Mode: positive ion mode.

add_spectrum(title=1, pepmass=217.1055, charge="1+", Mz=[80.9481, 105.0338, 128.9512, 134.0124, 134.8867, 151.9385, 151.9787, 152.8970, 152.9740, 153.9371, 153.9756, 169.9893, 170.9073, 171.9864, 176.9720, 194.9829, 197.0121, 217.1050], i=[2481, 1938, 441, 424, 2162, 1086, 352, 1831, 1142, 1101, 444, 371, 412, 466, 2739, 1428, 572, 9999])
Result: Likely inorganic or metal-containing ion. This scan alone may not settle the call. RT = 3.9 min

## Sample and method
Species: Leptospira
Instrument: Q Exactive
Study design: Leptospira was grown in two media (EMJH and a second medium, MM) and sampled after different cultivation times to determine how long cultivation is needed to detect enough molecules by mass spectrometry. Runs include a solvent blank, a standard mix and resuspension samples.
Preparation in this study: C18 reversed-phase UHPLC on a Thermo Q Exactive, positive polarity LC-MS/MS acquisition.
Sample: method: C18 RP-UHPLC Q Exactive positive mode
